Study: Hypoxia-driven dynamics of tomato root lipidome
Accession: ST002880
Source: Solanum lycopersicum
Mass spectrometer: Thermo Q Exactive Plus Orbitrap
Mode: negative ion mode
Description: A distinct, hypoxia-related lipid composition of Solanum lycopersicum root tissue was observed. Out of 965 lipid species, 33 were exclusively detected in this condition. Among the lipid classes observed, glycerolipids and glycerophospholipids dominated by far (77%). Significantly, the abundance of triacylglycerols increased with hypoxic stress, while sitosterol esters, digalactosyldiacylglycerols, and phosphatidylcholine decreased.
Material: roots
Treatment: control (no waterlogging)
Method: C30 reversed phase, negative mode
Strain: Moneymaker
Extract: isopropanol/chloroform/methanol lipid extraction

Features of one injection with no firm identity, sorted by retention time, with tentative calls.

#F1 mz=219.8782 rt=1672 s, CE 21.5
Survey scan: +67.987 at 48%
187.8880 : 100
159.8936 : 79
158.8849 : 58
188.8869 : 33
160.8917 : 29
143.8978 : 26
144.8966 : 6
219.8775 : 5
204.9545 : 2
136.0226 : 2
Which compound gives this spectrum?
Reads as inorganic or metal-containing ion.

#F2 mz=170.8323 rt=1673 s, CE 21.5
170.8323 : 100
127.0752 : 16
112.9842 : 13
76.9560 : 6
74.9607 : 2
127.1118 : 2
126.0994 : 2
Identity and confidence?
Reads as inorganic or metal-containing ion.

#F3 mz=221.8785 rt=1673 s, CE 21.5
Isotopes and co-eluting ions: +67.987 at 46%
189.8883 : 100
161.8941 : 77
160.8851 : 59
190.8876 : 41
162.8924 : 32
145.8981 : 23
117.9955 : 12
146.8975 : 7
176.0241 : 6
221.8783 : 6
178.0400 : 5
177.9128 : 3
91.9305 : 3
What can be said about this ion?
Reads as inorganic or metal-containing ion.

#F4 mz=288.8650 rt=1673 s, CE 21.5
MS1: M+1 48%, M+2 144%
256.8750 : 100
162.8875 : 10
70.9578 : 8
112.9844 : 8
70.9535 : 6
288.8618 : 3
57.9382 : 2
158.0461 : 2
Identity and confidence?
Reads as inorganic or metal-containing ion. This scan alone may not settle the call.

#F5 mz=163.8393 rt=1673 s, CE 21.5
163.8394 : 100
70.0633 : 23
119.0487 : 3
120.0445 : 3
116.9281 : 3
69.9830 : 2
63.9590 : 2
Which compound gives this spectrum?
Reads as inorganic or metal-containing ion. This scan alone may not settle the call.

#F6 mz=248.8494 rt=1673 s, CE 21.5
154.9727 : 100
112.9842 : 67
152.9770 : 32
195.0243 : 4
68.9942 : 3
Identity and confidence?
Reads as inorganic or metal-containing ion. The spectrum may be mixed.

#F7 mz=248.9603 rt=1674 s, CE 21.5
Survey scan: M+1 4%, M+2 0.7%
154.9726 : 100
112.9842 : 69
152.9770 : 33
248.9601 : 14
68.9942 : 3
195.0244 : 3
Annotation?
Reads as inorganic or metal-containing ion.

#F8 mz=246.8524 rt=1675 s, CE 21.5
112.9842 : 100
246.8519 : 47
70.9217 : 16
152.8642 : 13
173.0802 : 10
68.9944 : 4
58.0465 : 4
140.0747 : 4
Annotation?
Reads as inorganic or metal-containing ion.
